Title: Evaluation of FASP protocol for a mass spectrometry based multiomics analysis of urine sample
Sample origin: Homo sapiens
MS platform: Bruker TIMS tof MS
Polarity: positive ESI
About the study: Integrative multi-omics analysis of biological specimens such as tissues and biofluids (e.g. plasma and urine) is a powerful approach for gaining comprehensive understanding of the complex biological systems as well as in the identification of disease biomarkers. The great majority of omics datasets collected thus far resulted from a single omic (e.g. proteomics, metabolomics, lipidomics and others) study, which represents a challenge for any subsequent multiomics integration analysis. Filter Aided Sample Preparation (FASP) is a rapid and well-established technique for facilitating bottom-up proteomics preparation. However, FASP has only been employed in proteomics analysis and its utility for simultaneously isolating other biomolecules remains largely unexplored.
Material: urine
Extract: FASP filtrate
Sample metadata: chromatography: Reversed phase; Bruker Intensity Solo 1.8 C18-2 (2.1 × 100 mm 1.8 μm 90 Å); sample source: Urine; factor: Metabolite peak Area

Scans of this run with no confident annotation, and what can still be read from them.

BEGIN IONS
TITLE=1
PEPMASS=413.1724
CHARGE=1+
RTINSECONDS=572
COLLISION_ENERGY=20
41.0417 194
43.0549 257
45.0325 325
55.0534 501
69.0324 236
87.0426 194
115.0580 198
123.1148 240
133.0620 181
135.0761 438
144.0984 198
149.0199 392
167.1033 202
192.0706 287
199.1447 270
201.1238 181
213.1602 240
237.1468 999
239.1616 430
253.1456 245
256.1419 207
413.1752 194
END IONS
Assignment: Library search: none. Tentative formulas, best first: C19H29N2O6S+, score 0.10. Fragments with one fitting formula: 87.0426 C4H7O2+, 55.0534 C4H7+, 45.0325 C2H5O+, 43.0549 C3H7+.

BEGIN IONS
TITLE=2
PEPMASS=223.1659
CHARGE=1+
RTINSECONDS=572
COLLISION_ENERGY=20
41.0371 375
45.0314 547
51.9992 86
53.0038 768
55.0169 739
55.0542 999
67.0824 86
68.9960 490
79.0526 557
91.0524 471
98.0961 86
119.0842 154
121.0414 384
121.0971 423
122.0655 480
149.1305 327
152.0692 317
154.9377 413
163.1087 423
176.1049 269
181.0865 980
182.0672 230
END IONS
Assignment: Best ion formula, uncertain: C14H23O2+. A better scan would help confirm this. The spectrum may be mixed.
Annotated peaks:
- 41.0371: C3H5+
- 45.0314: C2H5O+
- 53.0038: C3HO+
- 55.0169: C3H3O+
- 55.0542: C4H7+
- 68.9960: C3HO2+
- 79.0526: C6H7+
- 91.0524: C7H7+
- 119.0842: C9H11+
- 149.1305: C11H17+ loss of C3H6O2

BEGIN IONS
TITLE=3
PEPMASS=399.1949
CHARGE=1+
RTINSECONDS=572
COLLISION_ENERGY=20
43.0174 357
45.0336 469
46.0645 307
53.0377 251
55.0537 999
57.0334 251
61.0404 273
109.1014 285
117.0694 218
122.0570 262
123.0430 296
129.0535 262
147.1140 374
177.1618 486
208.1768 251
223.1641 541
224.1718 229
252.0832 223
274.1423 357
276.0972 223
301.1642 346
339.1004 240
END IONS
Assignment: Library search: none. No formula scored well. Losses from the precursor: C6H8O6 to 223.1641. Fragments with one fitting formula: 109.1014 C8H13+, 57.0334 C3H5O+, 55.0537 C4H7+, 46.0645 C2H8N+, 45.0336 C2H5O+, 43.0174 C2H3O+.

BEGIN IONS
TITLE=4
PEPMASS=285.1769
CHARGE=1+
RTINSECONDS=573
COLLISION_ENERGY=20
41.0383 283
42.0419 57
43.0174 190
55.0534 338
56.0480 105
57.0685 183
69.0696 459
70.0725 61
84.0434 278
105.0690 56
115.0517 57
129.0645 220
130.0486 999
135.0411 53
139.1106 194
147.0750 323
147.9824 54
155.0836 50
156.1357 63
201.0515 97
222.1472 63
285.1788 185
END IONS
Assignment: C14H25N2O4+; most likely C14H24N2O4 as [M+H]+. No structure assigned. Class: Carboxylic acids and derivatives.
Annotated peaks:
- 41.0383: C3H5+
- 43.0174: C2H3O+
- 55.0534: C4H7+
- 56.0480: C3H6N+
- 57.0685: C4H9+
- 69.0696: C5H9+
- 84.0434: C4H6NO+
- 105.0690: C8H9+
- 129.0645: C5H9N2O2+
- 130.0486: C5H8NO3+
- 135.0411: C3H7N2O4+
- 139.1106: C9H15O+
- 147.0750: C5H11N2O3+
- 155.0836: C12H11+
- 156.1357: C9H18NO+
- 222.1472: C13H20NO2+ loss of CH5NO2
- 285.1788: precursor

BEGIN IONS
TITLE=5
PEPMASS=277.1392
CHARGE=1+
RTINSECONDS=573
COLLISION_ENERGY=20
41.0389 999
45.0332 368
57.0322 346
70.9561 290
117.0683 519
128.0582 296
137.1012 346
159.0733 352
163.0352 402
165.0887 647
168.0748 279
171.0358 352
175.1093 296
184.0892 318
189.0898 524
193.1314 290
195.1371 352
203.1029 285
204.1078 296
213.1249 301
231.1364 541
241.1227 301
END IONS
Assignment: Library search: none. Tentative formulas, best first: C14H22NaO4+, score 0.09. Losses from the precursor: CH2O2 to 231.1364, CH2O2 + H2O to 213.1249. Fragments with one fitting formula: 57.0322 C3H5O+, 45.0332 C2H5O+, 41.0389 C3H5+.

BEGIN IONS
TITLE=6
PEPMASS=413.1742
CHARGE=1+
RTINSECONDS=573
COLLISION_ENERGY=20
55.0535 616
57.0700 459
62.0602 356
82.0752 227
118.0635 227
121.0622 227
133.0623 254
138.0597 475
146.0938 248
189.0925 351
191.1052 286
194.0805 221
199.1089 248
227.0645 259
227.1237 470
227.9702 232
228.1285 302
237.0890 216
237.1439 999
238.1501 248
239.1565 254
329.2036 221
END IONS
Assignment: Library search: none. No formula scored well. Losses from the precursor: C6H8O6 to 237.1439. Fragments with one fitting formula: 62.0602 C2H8NO+, 57.0700 C4H9+, 55.0535 C4H7+.

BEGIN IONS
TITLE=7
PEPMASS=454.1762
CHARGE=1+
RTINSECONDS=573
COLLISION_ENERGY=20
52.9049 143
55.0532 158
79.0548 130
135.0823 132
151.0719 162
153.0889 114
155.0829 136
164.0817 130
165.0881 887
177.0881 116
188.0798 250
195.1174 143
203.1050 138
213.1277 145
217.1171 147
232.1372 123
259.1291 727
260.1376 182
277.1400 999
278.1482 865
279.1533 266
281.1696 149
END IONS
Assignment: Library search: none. Tentative formulas, best first: C24H28N3O4S+, score 0.08. Losses from the precursor: C6H8O6 to 278.1482. Fragments with one fitting formula: 79.0548 C6H7+, 55.0532 C4H7+.

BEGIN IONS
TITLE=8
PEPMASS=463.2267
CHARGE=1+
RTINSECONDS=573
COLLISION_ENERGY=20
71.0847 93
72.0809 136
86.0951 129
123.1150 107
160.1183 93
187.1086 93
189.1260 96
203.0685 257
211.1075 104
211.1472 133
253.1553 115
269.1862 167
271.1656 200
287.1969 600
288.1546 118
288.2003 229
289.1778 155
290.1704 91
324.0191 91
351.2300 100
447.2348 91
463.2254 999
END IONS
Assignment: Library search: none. No formula scored well. Losses from the precursor: C6H8O6 to 287.1969. Fragments with one fitting formula: 86.0951 C5H12N+, 72.0809 C4H10N+, 71.0847 C5H11+. Possible markers: 86.0951 (leucine or isoleucine immonium).

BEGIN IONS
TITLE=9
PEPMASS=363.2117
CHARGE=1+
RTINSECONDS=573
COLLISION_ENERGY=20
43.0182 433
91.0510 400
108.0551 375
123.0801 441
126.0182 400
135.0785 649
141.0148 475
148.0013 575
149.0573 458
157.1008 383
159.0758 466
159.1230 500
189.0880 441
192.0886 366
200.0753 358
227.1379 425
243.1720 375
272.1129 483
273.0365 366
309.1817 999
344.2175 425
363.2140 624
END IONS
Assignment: Best ion formula, uncertain: C21H31O5+. A better scan would help confirm this.

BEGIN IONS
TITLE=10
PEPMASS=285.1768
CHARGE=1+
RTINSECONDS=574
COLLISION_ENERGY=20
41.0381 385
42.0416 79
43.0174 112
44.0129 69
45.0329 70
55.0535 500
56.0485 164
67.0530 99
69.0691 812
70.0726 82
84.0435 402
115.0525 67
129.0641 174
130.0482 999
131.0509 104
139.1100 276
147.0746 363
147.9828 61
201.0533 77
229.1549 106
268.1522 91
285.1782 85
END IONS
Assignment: C14H25N2O4+; most likely C14H24N2O4 as [M+H]+. No structure assigned. Class: Carboxylic acids and derivatives.
Annotated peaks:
- 41.0381: C3H5+
- 43.0174: C2H3O+
- 44.0129: CH2NO+
- 45.0329: C2H5O+
- 55.0535: C4H7+
- 56.0485: C3H6N+
- 67.0530: C5H7+
- 69.0691: C5H9+
- 84.0435: C4H6NO+
- 115.0525: C9H7+
- 129.0641: C5H9N2O2+
- 130.0482: C5H8NO3+
- 139.1100: C9H15O+
- 147.0746: C5H11N2O3+
- 229.1549: C11H21N2O3+ loss of C3H4O
- 268.1522: C14H22NO4+ loss of NH3
- 285.1782: precursor

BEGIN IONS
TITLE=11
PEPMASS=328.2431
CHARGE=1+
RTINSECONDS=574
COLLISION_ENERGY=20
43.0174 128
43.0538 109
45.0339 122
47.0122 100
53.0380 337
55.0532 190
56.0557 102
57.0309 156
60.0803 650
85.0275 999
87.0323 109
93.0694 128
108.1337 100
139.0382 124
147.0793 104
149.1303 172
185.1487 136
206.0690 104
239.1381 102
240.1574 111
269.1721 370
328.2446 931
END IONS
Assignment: Best ion formula, uncertain: C18H34NO4+.
Annotated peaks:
- 43.0174: C2H3O+
- 43.0538: C3H7+
- 45.0339: C2H5O+
- 47.0122: CH3O2+
- 53.0380: C4H5+
- 55.0532: C4H7+
- 60.0803: C3H10N+
- 85.0275: C4H5O2+
- 93.0694: C7H9+
- 139.0382: C7H7O3+
- 147.0793: C10H11O+
- 149.1303: C11H17+
- 240.1574: C13H22NO3+ loss of C5H12O
- 269.1721: C15H25O4+ loss of C3H9N
- 328.2446: precursor

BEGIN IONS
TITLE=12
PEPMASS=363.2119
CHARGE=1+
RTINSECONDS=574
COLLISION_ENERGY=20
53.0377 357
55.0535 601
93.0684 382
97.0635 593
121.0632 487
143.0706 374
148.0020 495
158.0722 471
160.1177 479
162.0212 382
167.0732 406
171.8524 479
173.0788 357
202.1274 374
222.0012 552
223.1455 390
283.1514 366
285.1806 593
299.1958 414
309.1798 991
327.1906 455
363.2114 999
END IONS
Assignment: Best ion formula, uncertain: C21H31O5+. A better scan would help confirm this.

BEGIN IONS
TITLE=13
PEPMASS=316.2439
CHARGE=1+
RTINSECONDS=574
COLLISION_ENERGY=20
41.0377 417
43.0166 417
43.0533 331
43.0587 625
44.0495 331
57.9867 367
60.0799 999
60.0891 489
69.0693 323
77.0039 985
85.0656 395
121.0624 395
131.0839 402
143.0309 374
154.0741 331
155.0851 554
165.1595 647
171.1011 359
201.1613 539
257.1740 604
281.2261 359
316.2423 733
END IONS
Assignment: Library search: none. No formula scored well. Fragments with one fitting formula: 69.0693 C5H9+, 60.0799 C3H10N+, 44.0495 C2H6N+, 43.0533 C3H7+, 43.0166 C2H3O+, 41.0377 C3H5+.

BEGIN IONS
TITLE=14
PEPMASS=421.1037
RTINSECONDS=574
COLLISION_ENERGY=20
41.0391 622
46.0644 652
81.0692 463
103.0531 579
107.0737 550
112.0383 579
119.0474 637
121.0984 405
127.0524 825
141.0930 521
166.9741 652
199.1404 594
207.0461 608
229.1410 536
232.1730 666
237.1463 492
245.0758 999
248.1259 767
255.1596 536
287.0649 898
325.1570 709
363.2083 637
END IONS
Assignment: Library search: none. No formula scored well. Losses from the precursor: C6H8O6 to 245.0758. Fragments with one fitting formula: 46.0644 C2H8N+, 41.0391 C3H5+.

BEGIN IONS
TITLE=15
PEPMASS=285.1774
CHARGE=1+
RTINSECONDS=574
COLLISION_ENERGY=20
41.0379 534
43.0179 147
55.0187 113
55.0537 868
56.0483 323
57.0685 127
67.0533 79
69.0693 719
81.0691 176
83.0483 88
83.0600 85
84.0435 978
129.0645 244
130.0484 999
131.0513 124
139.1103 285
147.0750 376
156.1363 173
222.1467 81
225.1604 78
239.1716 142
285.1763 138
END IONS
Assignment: C14H25N2O4+; most likely C14H24N2O4 as [M+H]+. No structure assigned. Class: Carboxylic acids and derivatives.
Annotated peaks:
- 41.0379: C3H5+
- 43.0179: C2H3O+
- 55.0187: C3H3O+
- 55.0537: C4H7+
- 56.0483: C3H6N+
- 57.0685: C4H9+
- 67.0533: C5H7+
- 69.0693: C5H9+
- 81.0691: C6H9+
- 83.0483: C5H7O+
- 83.0600: C4H7N2+
- 84.0435: C4H6NO+
- 129.0645: C5H9N2O2+
- 130.0484: C5H8NO3+
- 139.1103: C9H15O+
- 147.0750: C5H11N2O3+
- 156.1363: C9H18NO+
- 222.1467: C13H20NO2+ loss of CH5NO2
- 225.1604: C12H21N2O2+ loss of C2H4O2
- 239.1716: C13H23N2O2+ loss of CH2O2
- 285.1763: precursor

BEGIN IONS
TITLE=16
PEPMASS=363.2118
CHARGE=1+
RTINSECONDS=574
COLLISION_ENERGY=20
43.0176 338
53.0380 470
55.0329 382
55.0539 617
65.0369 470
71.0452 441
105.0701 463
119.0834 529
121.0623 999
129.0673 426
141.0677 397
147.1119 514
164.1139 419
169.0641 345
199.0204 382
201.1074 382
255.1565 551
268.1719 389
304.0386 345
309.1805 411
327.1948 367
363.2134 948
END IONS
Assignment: Composition C21H31O5+; not identified further. A better scan would help confirm this.
Annotated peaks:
- 43.0176: C2H3O+
- 53.0380: C4H5+
- 55.0539: C4H7+
- 65.0369: C5H5+
- 105.0701: C8H9+
- 119.0834: C9H11+
- 121.0623: C8H9O+
- 141.0677: C11H9+
- 169.0641: C12H9O+
- 255.1565: C14H23O4+
- 309.1805: C21H25O2+ loss of 3 H2O
- 327.1948: C21H27O3+ loss of 2 H2O
- 363.2134: precursor
Structure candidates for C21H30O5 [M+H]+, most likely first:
- 18-hydroxycorticosterone, CC12CCC(=O)C=C1CCC1C2C(O)CC2(CO)C(C(=O)CO)CCC12: 21%
- CC12CCC(=O)C=C1CCC1C2C(=O)CC2(C)C1CCC2(O)C(O)CO: 8%
- CC12CCC(=O)C=C1CCC1C2C(O)CC2(C=O)C(C(O)CO)CCC12: 5%
- CC12CCC(=O)C=C1CCC1C2C(O)CC2(C)C1CCC21OC1(O)CO: 4%
- Hydrocortisone, CC12CCC(=O)C=C1CCC1C2C(O)CC2(C)C1CCC2(O)C(=O)CO: 3%
- none of these: 59%

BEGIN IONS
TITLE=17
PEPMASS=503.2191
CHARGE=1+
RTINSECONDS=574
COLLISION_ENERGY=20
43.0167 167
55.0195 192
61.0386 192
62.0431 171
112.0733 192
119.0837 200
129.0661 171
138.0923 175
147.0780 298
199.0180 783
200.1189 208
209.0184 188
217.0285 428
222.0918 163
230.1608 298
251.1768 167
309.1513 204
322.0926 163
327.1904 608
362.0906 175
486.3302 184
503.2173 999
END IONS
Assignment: Best ion formula, uncertain: C25H36NaO9+. A better scan would help confirm this.
Annotated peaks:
- 43.0167: C2H3O+
- 55.0195: C3H3O+
- 209.0184: C11H6NaO3+
- 309.1513: C13H25O8+
- 327.1904: C19H28NaO3+
- 503.2173: precursor

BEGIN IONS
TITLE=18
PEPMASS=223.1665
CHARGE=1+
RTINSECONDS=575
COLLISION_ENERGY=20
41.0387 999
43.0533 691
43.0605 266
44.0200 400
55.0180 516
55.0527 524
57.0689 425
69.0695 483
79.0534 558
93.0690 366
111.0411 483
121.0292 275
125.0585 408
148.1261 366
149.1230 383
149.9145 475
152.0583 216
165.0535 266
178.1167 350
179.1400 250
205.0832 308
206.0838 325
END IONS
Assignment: Best ion formula, uncertain: C14H23O2+. A better scan would help confirm this. The spectrum may be mixed.
Annotated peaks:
- 41.0387: C3H5+
- 43.0533: C3H7+
- 55.0180: C3H3O+
- 55.0527: C4H7+
- 57.0689: C4H9+
- 69.0695: C5H9+
- 79.0534: C6H7+
- 93.0690: C7H9+
- 125.0585: C7H9O2+ loss of C7H14
- 179.1400: C12H19O+ loss of C2H4O

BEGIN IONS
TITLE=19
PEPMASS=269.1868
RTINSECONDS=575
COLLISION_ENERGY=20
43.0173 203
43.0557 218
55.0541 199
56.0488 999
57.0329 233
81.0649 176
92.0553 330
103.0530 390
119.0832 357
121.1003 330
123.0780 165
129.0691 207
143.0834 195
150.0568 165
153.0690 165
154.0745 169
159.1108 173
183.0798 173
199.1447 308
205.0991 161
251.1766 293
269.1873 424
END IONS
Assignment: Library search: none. Tentative formulas, best first: C14H25N2O3+, score 0.11. Losses from the precursor: H2O to 251.1766. Fragments with one fitting formula: 57.0329 C3H5O+, 56.0488 C3H6N+, 55.0541 C4H7+, 43.0557 C3H7+, 43.0173 C2H3O+.

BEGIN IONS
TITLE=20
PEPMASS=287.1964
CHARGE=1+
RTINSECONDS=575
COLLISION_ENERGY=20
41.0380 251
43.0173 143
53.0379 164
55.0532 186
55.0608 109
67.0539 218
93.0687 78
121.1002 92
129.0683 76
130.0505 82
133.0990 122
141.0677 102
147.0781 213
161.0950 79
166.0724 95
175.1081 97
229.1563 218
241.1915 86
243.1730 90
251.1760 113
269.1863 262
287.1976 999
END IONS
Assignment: C19H27O2+; most likely C19H26O2 as [M+H]+. No structure assigned. A better scan would help confirm this.
Annotated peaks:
- 41.0380: C3H5+
- 43.0173: C2H3O+
- 53.0379: C4H5+
- 55.0532: C4H7+
- 67.0539: C5H7+
- 93.0687: C7H9+
- 121.1002: C9H13+
- 129.0683: C10H9+
- 133.0990: C10H13+
- 141.0677: C11H9+
- 147.0781: C10H11O+
- 161.0950: C11H13O+
- 229.1563: C16H21O+ loss of C3H6O
- 241.1915: C18H25+ loss of CH2O2
- 243.1730: C17H23O+ loss of C2H4O
- 251.1760: C19H23+ loss of 2 H2O
- 269.1863: C19H25O+ loss of H2O
- 287.1976: precursor
Structure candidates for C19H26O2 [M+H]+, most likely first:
- CC12CCCC1C1CC(=O)C3=CC(=O)CCC3(C)C1CC2: 6%
- CC12CCC3C(=C1CCC2=O)CCC1CC(=O)CCC13C: 6%
- CC12CCC3C(C(=O)C=C4CCCCC43C)C1CC(=O)C2: 6%
- CC1=C2CCC3C(CC(=O)C4CC(=O)CCC43C)C2CC1: 5%
- CC12CCC3C(CC(=O)C4CC=CCC43C)C1CCC2=O: 5%
- none of these: 72%

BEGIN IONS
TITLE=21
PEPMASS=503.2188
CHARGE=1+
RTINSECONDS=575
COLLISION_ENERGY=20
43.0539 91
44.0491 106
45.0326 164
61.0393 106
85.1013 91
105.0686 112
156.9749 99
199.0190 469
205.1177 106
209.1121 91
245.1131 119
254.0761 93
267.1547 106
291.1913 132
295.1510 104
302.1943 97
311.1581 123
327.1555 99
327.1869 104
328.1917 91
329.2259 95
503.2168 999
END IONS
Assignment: Best ion formula, uncertain: C25H36NaO9+. A better scan would help confirm this.
Annotated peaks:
- 43.0539: C3H7+
- 45.0326: C2H5O+
- 85.1013: C6H13+
- 205.1177: C11H18NaO2+
- 209.1121: C10H18NaO3+
- 311.1581: C18H24NaO3+
- 503.2168: precursor

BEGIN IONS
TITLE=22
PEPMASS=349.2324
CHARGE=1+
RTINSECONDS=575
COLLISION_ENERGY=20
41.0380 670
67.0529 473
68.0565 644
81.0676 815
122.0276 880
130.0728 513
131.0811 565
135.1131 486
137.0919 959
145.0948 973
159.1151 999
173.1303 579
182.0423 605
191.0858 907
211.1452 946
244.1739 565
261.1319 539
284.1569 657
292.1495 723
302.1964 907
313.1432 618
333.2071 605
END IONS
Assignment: Best ion formula, uncertain: C21H33O4+. A better scan would help confirm this. Much of the strong signal is not assigned to this ion.
